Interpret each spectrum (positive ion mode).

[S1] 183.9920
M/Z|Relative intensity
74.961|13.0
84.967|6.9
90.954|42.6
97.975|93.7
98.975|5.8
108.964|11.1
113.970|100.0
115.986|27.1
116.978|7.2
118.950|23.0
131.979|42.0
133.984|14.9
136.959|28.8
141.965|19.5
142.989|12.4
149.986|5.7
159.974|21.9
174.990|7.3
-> Reads as inorganic or metal-containing ion. Retention 616 s.

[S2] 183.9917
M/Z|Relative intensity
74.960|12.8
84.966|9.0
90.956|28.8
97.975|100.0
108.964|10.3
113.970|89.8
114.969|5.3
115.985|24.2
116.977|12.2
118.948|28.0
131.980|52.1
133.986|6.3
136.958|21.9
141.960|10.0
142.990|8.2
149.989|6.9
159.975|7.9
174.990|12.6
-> Reads as inorganic or metal-containing ion. Retention 617 s.

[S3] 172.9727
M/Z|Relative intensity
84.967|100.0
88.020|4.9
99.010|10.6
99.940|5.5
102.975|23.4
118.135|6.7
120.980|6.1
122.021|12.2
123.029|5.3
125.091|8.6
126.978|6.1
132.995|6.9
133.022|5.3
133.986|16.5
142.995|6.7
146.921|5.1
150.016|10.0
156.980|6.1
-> Reads as inorganic or metal-containing ion. This scan alone may not settle the call. Retention 617 s.

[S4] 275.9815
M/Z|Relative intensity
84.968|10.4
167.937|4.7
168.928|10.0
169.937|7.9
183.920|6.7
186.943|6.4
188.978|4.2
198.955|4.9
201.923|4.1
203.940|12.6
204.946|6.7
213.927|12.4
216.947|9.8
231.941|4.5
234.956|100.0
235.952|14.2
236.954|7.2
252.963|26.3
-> Reads as inorganic or metal-containing ion. This scan alone may not settle the call. Retention 617 s.

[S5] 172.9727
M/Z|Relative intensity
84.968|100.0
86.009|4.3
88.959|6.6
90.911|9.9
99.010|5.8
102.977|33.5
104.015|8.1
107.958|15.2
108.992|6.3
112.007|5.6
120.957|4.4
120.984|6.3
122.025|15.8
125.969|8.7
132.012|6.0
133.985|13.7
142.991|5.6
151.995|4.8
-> Reads as inorganic or metal-containing ion. This scan alone may not settle the call. Retention 618 s.

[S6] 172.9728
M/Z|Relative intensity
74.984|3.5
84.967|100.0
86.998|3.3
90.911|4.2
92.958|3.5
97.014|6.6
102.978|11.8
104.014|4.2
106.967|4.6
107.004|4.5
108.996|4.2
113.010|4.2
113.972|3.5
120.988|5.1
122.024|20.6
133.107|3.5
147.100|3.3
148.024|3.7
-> Reads as inorganic or metal-containing ion. This scan alone may not settle the call. Retention 619 s.

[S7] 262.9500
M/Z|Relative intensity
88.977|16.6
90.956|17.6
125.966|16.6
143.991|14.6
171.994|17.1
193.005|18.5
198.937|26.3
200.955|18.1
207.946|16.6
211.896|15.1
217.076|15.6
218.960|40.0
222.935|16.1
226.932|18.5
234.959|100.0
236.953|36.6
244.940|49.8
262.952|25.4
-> Best ion formula, uncertain: C9H5Cl2O5+. Some main peaks are unassigned, so the spectrum may be mixed. Retention 620 s.

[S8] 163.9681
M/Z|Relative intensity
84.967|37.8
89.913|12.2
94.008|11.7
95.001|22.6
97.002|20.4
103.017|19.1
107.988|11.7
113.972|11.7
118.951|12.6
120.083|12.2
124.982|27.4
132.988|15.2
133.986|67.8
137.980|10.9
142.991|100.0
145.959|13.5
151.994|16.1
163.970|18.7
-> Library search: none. No formula scored well. Losses from the precursor: H2O to 145.959. Retention 620 s.

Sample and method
Source: Mus musculus
Instrument: impact
Preparation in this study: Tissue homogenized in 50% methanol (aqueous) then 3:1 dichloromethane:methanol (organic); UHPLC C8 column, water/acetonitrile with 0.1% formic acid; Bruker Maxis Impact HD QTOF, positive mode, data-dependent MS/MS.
Extract: organic (dichloromethane:methanol 3:1)
Treatment: Leishmania major infection
Material: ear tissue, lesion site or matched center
Time: 8 weeks post-infection
Data set: Leishmania major ear infection Apr 2017
Accession: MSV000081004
